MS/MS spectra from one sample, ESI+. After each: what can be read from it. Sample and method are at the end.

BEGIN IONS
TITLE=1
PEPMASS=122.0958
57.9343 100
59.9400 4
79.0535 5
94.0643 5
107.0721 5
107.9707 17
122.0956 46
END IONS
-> Ion formula probably C8H12N+. Some main peaks are unassigned, so the spectrum may be mixed. Observed at 952 s.

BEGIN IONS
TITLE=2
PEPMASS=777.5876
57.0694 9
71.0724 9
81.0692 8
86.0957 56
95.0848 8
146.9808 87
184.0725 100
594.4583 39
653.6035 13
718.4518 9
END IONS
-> Ion formula probably C45H82N2O6P+. Estimated probability 0.51. Observed at 972 s.
Peak formulas, by exact mass: 57.0694 = C4H9+; 81.0692 = C6H9+; 86.0957 = C5H12N+; 95.0848 = C7H11+; 184.0725 = C5H15NO4P+; 594.4583 = C35H65NO4P+

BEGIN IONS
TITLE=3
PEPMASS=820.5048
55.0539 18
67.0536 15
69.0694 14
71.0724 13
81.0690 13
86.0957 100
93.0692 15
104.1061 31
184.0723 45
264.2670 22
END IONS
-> Small ions: 104.1061 C5H14NO+, 93.0692 C7H9+, 86.0957 C5H12N+, 81.0690 C6H9+, 69.0694 C5H9+, 67.0536 C5H7+, 55.0539 C4H7+. Often a marker: 104.1061 (choline); isomers are possible. Formula: undetermined. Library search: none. Observed at 945 s.

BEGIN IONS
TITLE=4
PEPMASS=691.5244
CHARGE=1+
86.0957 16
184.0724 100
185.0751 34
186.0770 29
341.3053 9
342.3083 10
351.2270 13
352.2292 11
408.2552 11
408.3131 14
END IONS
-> Small ions: 86.0957 C5H12N+. Formula: undetermined. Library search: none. Observed at 958 s.

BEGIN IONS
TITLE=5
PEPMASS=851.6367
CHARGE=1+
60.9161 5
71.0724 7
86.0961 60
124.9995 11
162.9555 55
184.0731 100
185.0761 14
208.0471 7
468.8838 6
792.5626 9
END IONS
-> The ion is C47H93KN2O6P+. This ion alone may not settle the call. Observed at 943 s.

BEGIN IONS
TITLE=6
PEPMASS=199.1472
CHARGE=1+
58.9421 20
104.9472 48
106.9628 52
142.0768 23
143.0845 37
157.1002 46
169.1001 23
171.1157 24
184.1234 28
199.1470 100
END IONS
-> The ion is C15H19+. Estimated probability 0.99. Observed at 968 s.
Peak formulas, by exact mass: 142.0768 = C11H10+•; 143.0845 = C11H11+; 157.1002 = C12H13+; 169.1001 = C13H13+; 171.1157 = C13H15+; 184.1234 = C14H16+•; 199.1470 = precursor

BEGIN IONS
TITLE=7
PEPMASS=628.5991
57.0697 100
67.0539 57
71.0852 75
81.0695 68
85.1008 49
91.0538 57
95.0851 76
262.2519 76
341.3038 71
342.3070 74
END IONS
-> Ranked ion formulas (unconfirmed): C42H78NO2+ (score 0.76, explains 88%). Under C42H78NO2+: assigned ions: 262.2519 C18H32N+, 95.0851 C7H11+, 91.0538 C7H7+, 85.1008 C6H13+, 81.0695 C6H9+, 71.0852 C5H11+, 67.0539 C5H7+, 57.0697 C4H9+. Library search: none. Observed at 981 s.

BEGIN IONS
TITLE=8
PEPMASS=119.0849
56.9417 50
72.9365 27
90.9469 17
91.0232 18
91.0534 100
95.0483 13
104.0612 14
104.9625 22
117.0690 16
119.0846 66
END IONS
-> Ion formula probably C9H11+. Observed at 979 s.

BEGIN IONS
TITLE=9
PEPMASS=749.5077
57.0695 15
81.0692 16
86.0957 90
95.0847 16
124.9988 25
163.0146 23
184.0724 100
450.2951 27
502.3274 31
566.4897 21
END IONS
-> Small ions: 95.0847 C7H11+, 86.0957 C5H12N+, 81.0692 C6H9+, 57.0695 C4H9+. Formula: undetermined. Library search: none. Observed at 978 s.

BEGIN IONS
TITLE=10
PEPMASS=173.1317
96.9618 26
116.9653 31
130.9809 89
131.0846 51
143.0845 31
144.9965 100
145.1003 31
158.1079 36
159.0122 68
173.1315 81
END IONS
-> Ion formula probably C13H17+. Possibly formed in the source. Some main peaks are unassigned, so the spectrum may be mixed. Observed at 935 s.

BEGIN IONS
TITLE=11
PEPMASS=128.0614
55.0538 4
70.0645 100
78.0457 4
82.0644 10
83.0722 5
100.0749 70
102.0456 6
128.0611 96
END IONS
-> Formula: undetermined. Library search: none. Observed at 935 s.

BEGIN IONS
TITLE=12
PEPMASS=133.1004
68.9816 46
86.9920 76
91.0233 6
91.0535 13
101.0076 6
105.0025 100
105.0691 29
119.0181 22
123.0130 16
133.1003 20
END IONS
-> The ion is C10H13+. Possibly formed in the source. Some main peaks are unassigned, so the spectrum may be mixed. Observed at 961 s.

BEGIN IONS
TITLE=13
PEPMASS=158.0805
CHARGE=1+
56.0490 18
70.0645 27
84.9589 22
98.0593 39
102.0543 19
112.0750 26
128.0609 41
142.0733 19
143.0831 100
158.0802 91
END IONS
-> Likely formula C7H11NO3 ([M+H]+, ion C7H12NO3+). Estimated probability 0.80. Observed at 954 s.
Peak formulas, by exact mass: 56.0490 = C3H6N+; 70.0645 = C4H8N+; 98.0593 = C5H8NO+; 102.0543 = C4H8NO2+; 112.0750 = C6H10NO+; 158.0802 = precursor

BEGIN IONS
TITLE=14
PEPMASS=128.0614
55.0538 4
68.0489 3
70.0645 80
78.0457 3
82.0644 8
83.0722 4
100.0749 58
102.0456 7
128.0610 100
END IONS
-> Formula: undetermined. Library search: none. Observed at 962 s.

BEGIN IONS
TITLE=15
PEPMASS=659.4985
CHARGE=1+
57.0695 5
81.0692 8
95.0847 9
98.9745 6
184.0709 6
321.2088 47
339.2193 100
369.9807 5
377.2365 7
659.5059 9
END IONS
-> Small ions: 95.0847 C7H11+, 81.0692 C6H9+, 57.0695 C4H9+. Formula: undetermined. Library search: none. Observed at 981 s.

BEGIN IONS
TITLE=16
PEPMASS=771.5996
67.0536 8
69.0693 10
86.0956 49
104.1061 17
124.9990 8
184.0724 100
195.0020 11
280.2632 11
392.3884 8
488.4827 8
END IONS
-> Small ions: 104.1061 C5H14NO+, 86.0956 C5H12N+, 69.0693 C5H9+, 67.0536 C5H7+. Often a marker: 104.1061 (choline); isomers are possible. Formula: undetermined. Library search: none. Observed at 970 s.

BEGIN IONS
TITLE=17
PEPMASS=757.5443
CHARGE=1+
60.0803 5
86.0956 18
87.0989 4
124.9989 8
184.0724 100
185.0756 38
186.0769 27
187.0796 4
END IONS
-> Small ions: 86.0956 C5H12N+. Ranked ion formulas (unconfirmed): C41H78N2O8P+ (score 0.18, explains 86%). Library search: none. Observed at 970 s.

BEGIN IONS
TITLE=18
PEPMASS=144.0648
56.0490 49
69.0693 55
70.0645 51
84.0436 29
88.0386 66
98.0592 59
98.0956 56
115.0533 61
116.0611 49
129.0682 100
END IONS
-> Precursor loses CH2O2 to 98.0592, C2H4O2 to 84.0436, C2H2O3 to 70.0645. Small ions: 98.0592 C5H8NO+, 88.0386 C3H6NO2+, 84.0436 C4H6NO+, 70.0645 C4H8N+, 69.0693 C5H9+, 56.0490 C3H6N+. Often a marker: 84.0436 (glutamate or glutamine fragment), 70.0645 (proline immonium); isomers are possible. Formula: undetermined. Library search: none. Observed at 948 s.

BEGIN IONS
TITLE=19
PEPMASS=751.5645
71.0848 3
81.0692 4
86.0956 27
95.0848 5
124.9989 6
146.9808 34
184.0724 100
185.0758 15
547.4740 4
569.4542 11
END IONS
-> Tentatively the lipid PC 32:0;O (C40H81NO9P, [M]+). What was isolated is the M+1 isotope of that ion. Estimated probability 0.63. Observed at 979 s.

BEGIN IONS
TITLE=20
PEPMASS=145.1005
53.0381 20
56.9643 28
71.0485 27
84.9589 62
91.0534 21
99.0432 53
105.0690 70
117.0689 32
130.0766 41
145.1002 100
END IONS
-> The ion is C11H13+. Observed at 979 s.

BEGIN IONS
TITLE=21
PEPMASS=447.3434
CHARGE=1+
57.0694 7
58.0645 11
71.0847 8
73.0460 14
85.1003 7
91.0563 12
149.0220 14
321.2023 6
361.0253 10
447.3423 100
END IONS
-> The ion is C26H48NaO4+. Observed at 960 s.

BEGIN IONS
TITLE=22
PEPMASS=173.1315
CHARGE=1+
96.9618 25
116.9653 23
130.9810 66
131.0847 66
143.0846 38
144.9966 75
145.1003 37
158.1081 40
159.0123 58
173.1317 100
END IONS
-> Ion formula probably C13H17+. This spectrum alone may not be enough to confirm it. Observed at 960 s.

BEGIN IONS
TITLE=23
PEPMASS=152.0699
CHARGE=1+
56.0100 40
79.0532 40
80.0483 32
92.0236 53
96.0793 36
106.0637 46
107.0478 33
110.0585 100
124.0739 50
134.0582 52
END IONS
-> Precursor loses H2O to 134.0582, CO to 124.0739, C2H2O to 110.0585, CH2O2 to 106.0637. Small ions: 106.0637 C7H8N+, 92.0236 C4H2N3+, 80.0483 C5H6N+, 79.0532 C6H7+. Formula: undetermined. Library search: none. Observed at 947 s.

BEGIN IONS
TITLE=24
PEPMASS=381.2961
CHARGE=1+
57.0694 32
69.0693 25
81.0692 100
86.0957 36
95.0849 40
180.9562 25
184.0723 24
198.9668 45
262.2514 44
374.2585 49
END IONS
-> Small ions: 95.0849 C7H11+, 86.0957 C5H12N+, 81.0692 C6H9+, 69.0693 C5H9+, 57.0694 C4H9+. Formula: undetermined. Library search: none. Observed at 966 s.

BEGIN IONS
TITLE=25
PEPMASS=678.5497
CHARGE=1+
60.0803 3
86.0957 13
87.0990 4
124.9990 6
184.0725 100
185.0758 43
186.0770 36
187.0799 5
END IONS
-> Small ions: 86.0957 C5H12N+. Ranked ion formulas (unconfirmed): C36H77N3O6P+ (score 0.10, explains 83%). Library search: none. Observed at 937 s.

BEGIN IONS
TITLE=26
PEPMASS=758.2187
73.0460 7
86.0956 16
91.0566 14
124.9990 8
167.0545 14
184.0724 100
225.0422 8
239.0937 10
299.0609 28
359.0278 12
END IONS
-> Reads as siloxane background ion. A better scan would help confirm this. Estimated probability 0.93. Observed at 981 s.

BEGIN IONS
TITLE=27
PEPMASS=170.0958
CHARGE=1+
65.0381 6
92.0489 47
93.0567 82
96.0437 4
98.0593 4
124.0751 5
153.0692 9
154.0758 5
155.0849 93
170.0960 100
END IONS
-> The ion is C12H12N+. Class: Benzene and substituted derivatives. A better scan would help confirm this. Estimated probability 0.98. Observed at 956 s.
Peak formulas, by exact mass: 65.0381 = C5H5+; 92.0489 = C6H6N+; 93.0567 = C6H7N+•; 153.0692 = C12H9+; 170.0960 = precursor

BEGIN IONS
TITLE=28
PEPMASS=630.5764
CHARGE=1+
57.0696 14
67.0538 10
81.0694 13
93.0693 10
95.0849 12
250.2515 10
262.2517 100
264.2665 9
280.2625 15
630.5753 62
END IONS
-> Small ions: 95.0849 C7H11+, 93.0693 C7H9+, 81.0694 C6H9+, 67.0538 C5H7+, 57.0696 C4H9+. Formula: undetermined. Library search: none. Observed at 973 s.

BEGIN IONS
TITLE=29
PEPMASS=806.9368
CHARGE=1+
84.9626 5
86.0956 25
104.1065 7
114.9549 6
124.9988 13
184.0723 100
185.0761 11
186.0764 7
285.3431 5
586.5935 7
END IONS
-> Small ions: 104.1065 C5H14NO+, 86.0956 C5H12N+. Formula: undetermined. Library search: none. Observed at 944 s.

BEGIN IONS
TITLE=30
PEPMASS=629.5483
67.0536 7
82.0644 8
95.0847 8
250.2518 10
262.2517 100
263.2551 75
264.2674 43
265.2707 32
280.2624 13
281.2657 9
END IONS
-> Small ions: 95.0847 C7H11+, 82.0644 C5H8N+, 67.0536 C5H7+. Formula: undetermined. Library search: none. Observed at 935 s.

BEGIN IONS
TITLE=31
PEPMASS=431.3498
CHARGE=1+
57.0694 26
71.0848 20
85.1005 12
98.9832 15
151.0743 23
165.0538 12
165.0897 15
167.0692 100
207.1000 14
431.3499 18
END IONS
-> Likely formula C28H46O3 ([M+H]+, ion C28H47O3+). Estimated probability 0.74. Observed at 973 s.
Peak formulas, by exact mass: 57.0694 = C4H9+; 71.0848 = C5H11+; 85.1005 = C6H13+; 151.0743 = C9H11O2+; 165.0538 = C9H9O3+; 165.0897 = C10H13O2+; 167.0692 = C9H11O3+; 207.1000 = C12H15O3+; 431.3499 = precursor
Structure candidates for C28H46O3 [M+H]+, most likely first: CC(=CCC1=C(O)C(C)=C(C)C(=O)C1=O)CCCC(C)CCCC(C)CCCC(C)C: 0.25; CC1=C(C)C2=C(CCC(C)(CCCC(C)CCCC(C)CCCC(C)C)O2)C(=O)C1=O: 0.19; 2-hexadecyl-2,7,8-trimethyl-3,4-dihydrochromene-5,6-dione, CCCCCCCCCCCCCCCCC1(C)CCC2=C(O1)C(C)=C(C)C(=O)C2=O: 0.03; not listed: 0.53

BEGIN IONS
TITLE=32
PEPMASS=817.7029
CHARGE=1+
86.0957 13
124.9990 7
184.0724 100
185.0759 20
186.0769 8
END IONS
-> Ion formula probably C47H96N2O6P+. What was isolated is the M+2 isotope of that ion. Estimated probability 0.51. Observed at 955 s.

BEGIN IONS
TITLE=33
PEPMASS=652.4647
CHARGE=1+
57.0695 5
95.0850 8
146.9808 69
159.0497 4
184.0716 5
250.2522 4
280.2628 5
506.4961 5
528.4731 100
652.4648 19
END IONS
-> Small ions: 95.0850 C7H11+, 57.0695 C4H9+. Formula: undetermined. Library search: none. Observed at 972 s.

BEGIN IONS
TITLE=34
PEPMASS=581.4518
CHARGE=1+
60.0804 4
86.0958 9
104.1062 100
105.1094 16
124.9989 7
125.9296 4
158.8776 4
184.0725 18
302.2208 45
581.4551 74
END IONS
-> Small ions: 104.1062 C5H14NO+, 86.0958 C5H12N+. Often a marker: 104.1062 (choline); isomers are possible. Formula: undetermined. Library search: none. Observed at 960 s.

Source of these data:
Organism: Homo sapiens
Instrument: Orbitrap Fusion Lumos
Study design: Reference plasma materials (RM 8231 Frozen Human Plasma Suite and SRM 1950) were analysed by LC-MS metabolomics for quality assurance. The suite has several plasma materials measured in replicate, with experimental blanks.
Sample metadata: method: C18 HSS T3, positive mode; material: plasma (NIST RM 8231 suite); group: suite 1 material A; extract: cold ethanol protein precipitation
Project: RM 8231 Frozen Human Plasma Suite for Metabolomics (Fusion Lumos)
